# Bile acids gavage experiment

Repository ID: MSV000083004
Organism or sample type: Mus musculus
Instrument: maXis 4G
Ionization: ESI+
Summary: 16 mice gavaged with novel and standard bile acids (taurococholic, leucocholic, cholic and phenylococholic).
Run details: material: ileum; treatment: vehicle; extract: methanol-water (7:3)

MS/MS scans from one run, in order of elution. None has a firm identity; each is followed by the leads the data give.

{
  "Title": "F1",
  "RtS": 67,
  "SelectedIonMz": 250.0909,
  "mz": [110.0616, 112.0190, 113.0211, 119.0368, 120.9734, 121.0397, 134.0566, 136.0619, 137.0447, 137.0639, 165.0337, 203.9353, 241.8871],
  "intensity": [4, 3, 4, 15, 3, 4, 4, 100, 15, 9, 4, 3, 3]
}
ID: Ion C10H12N5O3+, likely [M+H]+ of C10H11N5O3; structure open. A better scan would help confirm this. Confidence 0.76.
Chance of each structure for C10H11N5O3 [M+H]+: 0.08 Nc1ncnc2c1ncn2C1OC(CO)C=C1O; 0.05 Nc1ncnc2c1ncn2C1C=C(O)C(CO)O1 (in silico); 0.03 Nc1ncnc2c1ncn2C1OC(CO)C2OC21; 0.84 not listed
Fragment ions: 119.0368 C7H5NO+•; 136.0619 C5H6N5+ loss of C5H6O3

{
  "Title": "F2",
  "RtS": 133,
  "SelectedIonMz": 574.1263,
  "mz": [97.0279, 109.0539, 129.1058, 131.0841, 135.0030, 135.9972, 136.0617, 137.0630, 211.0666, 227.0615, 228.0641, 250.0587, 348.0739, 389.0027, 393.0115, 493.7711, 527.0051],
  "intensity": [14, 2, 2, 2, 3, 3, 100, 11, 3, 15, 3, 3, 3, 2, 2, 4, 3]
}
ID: Ion C19H25N7O12P+, likely [M+H]+ of C19H24N7O12P; structure open. Confidence 0.96.
Chance of each structure for C19H24N7O12P [M+H]+: 0.25 Nc1ncnc2c1ncn2C1OC(CO)C(OP(=O)(O)OCC2OC(n3ccc(=O)[nH]c3=O)C(O)C2O)C1O; 0.17 Uridylyladenosine, Nc1ncnc2c1ncn2C1OC(COP(=O)(O)OC2C(CO)OC(n3ccc(=O)[nH]c3=O)C2O)C(O)C1O; 0.58 not listed
Fragment ions: 97.0279 C5H5O2+; 136.0617 C5H6N5+

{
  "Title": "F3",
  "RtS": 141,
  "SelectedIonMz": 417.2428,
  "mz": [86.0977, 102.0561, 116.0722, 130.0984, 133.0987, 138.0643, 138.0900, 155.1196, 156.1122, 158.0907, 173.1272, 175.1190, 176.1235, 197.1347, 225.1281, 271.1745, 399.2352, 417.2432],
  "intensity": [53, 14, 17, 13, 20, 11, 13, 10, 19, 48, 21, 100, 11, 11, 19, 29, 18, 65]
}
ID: Precursor loses H2O to 399.2352. Formula: undetermined. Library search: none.

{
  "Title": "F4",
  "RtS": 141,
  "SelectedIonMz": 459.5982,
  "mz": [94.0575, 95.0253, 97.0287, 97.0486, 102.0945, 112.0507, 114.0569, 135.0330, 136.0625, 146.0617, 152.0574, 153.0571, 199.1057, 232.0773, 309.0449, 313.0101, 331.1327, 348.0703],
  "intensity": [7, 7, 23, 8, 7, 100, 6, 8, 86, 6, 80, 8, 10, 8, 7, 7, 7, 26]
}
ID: Low-mass fragments fit 112.0507 C4H6N3O+, 97.0287 C5H5O2+. Formula: undetermined. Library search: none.

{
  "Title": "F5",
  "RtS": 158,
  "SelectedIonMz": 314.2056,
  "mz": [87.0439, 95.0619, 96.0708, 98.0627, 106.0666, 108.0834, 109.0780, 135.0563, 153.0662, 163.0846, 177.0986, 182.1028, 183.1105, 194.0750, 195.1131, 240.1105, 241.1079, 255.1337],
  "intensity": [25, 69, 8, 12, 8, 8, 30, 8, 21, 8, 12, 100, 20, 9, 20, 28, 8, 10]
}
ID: Precursor loses C3H9N to 255.1337. Low-mass fragments fit 87.0439 C4H7O2+. Formula: undetermined. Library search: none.

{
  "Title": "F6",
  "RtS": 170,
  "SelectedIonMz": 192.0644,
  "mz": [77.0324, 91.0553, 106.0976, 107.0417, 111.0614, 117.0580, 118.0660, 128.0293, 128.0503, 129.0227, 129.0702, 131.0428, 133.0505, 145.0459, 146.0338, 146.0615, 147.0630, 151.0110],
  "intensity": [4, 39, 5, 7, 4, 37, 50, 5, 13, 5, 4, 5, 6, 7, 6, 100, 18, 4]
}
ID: Composition C10H10NO3+; not identified further. A better scan would help confirm this.

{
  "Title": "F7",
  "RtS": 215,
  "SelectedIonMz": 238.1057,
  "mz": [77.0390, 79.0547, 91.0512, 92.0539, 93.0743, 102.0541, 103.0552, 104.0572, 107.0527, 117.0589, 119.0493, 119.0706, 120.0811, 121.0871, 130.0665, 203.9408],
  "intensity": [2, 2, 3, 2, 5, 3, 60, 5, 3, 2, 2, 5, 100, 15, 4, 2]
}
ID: Ion C12H16NO4+, likely [M+H]+ of C12H15NO4; structure open. A better scan would help confirm this. Confidence 0.87.
Fragment ions: 103.0552 C8H7+ loss of C4H9NO4; 119.0706 C5H11O3+ loss of C7H5NO; 120.0811 C8H10N+ loss of C4H6O4

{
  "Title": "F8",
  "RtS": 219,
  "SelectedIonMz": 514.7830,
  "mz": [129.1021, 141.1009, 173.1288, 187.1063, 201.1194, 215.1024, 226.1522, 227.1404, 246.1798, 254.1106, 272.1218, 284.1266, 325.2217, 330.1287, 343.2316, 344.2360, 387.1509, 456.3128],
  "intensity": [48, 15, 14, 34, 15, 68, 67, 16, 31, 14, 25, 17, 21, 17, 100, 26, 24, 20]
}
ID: Low-mass fragments fit 173.1288 C8H17N2O2+. Formula: undetermined. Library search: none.

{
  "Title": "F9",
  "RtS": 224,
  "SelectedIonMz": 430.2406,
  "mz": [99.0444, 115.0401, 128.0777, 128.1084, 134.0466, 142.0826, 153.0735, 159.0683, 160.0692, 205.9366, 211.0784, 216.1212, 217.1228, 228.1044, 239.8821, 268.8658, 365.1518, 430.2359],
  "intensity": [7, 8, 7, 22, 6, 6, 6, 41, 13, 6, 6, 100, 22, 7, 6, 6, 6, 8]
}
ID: Ion formula probably C22H32N5O4+. A better scan would help confirm this. Confidence 0.69.
Fragment ions: 99.0444 C5H7O2+; 134.0466 C5H4N5+; 159.0683 C10H9NO+•

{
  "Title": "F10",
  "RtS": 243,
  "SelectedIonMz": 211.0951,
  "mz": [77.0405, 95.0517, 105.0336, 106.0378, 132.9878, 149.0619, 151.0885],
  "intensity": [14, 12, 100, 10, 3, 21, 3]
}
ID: Likely 2-(2-Hydroxyethoxy)ethyl benzoate, O=C(OCCOCCO)c1ccccc1 (C11H14O4, [M+H]+). Likely class: Benzene and substituted derivatives. A better scan would help confirm this. Confidence 0.71.
Chance of each structure for C11H14O4 [M+H]+: 0.71 2-(2-Hydroxyethoxy)ethyl benzoate, O=C(OCCOCCO)c1ccccc1; 0.29 not listed
Fragment ions: 105.0336 C7H5O+ benzoyl

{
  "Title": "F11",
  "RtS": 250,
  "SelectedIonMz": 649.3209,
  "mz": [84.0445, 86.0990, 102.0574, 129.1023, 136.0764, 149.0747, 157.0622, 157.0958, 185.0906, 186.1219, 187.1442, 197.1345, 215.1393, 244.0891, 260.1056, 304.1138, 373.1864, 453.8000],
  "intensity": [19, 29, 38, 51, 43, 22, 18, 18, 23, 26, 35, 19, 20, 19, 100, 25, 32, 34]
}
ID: Low-mass fragments fit 136.0764 C8H10NO+, 129.1023 C6H13N2O+, 84.0445 C4H6NO+. Possible markers: 136.0764 (tyrosine immonium), 84.0445 (glutamate or glutamine fragment). Formula: undetermined. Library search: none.

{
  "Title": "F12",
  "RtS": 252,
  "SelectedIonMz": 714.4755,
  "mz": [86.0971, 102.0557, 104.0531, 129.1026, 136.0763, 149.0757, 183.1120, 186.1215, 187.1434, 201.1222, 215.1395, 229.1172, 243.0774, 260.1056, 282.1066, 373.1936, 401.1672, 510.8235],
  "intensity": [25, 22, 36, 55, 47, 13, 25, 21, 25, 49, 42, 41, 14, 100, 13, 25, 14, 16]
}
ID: Low-mass fragments fit 136.0763 C8H10NO+, 129.1026 C6H13N2O+, 102.0557 C4H8NO2+, 86.0971 C5H12N+. Possible markers: 136.0763 (tyrosine immonium), 86.0971 (leucine or isoleucine immonium). Formula: undetermined. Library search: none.

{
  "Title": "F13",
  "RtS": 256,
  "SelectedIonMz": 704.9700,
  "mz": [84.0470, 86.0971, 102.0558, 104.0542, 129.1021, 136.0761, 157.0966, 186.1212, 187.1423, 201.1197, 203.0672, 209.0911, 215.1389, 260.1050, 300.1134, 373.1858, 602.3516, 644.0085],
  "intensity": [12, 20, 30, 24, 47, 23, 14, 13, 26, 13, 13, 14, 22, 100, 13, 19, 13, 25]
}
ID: Low-mass fragments fit 136.0761 C8H10NO+, 102.0558 C4H8NO2+, 86.0971 C5H12N+. Possible markers: 136.0761 (tyrosine immonium), 86.0971 (leucine or isoleucine immonium). Formula: undetermined. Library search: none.

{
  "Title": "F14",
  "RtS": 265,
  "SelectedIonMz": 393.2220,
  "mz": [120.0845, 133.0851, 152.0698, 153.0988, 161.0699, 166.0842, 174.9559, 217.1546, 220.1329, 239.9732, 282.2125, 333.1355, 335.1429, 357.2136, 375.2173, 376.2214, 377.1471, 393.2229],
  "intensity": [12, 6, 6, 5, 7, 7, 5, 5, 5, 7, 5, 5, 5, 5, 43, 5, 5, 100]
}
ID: Ion formula probably C20H34NaO6+.

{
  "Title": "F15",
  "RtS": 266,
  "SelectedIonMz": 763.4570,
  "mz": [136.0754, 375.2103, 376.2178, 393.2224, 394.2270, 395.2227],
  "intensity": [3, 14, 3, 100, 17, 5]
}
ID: Ion formula probably C40H68NaO12+. A better scan would help confirm this. Confidence 0.75.
Fragment ions: 393.2224 C29H29O+; 395.2227 C25H31O4+

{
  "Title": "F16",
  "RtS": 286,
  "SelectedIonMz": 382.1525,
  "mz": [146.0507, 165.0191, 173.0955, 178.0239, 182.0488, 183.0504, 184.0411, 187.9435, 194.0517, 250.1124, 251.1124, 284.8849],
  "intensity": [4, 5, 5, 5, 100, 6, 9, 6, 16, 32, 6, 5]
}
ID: Likely CSc1nc(NCC=C(C)C)c2ncn(C3OC(CO)C(O)C3O)c2n1 (C16H23N5O4S, [M+H]+). Likely class: Purine nucleosides. Confidence 0.72.
Chance of each structure for C16H23N5O4S [M+H]+: 0.72 CSc1nc(NCC=C(C)C)c2ncn(C3OC(CO)C(O)C3O)c2n1; 0.28 not listed
Fragment ions: 165.0191 C8H5O4+; 173.0955 C12H13O+; 178.0239 C7H4N3O3+; 194.0517 C9H10N2OS+•; 250.1124 C11H16N5S+ loss of C5H8O4

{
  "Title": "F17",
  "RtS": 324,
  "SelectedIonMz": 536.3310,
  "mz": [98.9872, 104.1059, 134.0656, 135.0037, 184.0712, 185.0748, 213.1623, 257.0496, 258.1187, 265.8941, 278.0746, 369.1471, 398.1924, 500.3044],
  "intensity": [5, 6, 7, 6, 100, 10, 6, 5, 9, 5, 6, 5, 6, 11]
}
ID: Composition C26H51NO8P+; not identified further. A better scan would help confirm this.

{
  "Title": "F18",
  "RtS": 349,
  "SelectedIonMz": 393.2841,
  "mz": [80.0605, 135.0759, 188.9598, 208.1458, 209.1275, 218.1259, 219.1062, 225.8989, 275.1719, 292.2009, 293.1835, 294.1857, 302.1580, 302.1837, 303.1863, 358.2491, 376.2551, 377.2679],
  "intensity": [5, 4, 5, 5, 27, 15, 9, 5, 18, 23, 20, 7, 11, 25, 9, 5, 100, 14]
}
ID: Ion formula probably C21H37N4O3+. This ion alone may not settle the call.

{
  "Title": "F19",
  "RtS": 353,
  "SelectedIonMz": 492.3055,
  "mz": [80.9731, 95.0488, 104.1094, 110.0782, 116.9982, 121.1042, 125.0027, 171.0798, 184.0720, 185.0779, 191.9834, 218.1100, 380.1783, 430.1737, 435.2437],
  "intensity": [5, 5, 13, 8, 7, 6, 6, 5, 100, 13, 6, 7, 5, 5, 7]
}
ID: Composition C24H47NO7P+; not identified further. A better scan would help confirm this.

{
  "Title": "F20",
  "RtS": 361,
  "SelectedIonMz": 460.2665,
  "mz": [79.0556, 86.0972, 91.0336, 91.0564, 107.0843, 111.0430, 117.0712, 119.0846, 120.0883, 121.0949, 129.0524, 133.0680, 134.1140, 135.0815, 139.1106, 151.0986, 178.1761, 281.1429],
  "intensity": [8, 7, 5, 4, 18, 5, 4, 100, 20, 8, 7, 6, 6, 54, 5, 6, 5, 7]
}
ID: Ion formula probably C26H38NO6+. A better scan would help confirm this.

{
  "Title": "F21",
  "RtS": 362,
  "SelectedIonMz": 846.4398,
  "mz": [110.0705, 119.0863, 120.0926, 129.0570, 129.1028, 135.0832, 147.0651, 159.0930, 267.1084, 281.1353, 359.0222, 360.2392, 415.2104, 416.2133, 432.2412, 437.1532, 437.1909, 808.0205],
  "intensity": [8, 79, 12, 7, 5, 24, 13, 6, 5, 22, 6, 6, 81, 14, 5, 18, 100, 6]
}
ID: Ion formula probably C48H64NO12+. This ion alone may not settle the call. Confidence 0.62.
Fragment ions: 119.0863 C9H11+; 147.0651 C6H11O4+; 267.1084 C10H19O8+; 360.2392 C18H34NO6+; 415.2104 C24H31O6+; 437.1532 C32H21O2+; 437.1909 C33H25O+

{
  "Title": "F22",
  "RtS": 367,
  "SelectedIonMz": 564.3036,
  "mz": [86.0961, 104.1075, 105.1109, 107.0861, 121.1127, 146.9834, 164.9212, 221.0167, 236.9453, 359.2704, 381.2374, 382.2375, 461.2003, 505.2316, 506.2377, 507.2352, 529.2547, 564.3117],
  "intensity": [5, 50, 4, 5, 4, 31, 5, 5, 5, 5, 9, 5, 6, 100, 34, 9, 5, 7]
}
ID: Likely the lipid LPC 20:5 (C28H48NO7P, [M+Na]+). Confidence 0.72.
Fragment ions: 86.0961 C5H12N+; 104.1075 C5H14NO+; 107.0861 C8H11+; 146.9834 C4H4O4P+; 505.2316 C25H39NaO7P+ loss of C3H9N; 564.3117 C28H48NNaO7P+ precursor

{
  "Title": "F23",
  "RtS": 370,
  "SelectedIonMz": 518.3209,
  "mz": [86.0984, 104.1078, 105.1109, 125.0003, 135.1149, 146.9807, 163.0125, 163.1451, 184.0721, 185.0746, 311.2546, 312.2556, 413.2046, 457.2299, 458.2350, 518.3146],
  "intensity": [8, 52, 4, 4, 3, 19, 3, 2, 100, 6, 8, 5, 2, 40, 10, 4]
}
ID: Composition C26H49NO7P+; not identified further. A better scan would help confirm this.

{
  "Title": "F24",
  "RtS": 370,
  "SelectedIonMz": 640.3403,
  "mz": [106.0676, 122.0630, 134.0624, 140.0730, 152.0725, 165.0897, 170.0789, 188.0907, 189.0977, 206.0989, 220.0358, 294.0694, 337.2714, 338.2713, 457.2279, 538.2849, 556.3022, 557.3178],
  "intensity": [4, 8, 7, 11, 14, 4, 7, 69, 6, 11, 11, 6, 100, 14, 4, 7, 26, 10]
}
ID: Composition C29H55NO12P+; not identified further. A better scan would help confirm this.

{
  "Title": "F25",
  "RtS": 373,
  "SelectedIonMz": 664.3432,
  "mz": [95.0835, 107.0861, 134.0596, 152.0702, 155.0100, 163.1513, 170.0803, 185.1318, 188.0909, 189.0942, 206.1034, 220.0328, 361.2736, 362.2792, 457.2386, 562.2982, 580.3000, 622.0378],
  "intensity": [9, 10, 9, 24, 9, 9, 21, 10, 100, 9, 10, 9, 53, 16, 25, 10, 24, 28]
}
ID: Ion C31H55NO12P+, likely [M+H]+ of C31H54NO12P; structure open. A better scan would help confirm this. Confidence 0.72.
Chance of each structure for C31H54NO12P [M+H]+: 0.09 CCCCCC=CCC=CCC=CCC=CCCCC(=O)OC(CO)COP(=O)(O)OCCNCC1(O)OCC(O)C(O)C1O (in silico); 0.05 CCCCCC=CCC=CCC=CCC=CCCCC(=O)OCC(O)COP(=O)(O)OCCNCC1(O)OCC(O)C(O)C1O (in silico); 0.86 not listed
Fragment ions: 107.0861 C8H11+; 134.0596 C8H8NO+; 152.0702 C8H10NO2+; 155.0100 C3H8O5P+; 185.1318 C14H17+; 188.0909 C8H14NO4+; 206.1034 C8H16NO5+; 361.2736 C23H37O3+; 562.2982 C23H49NO12P+ loss of C8H6; 580.3000 C27H49O11P+•
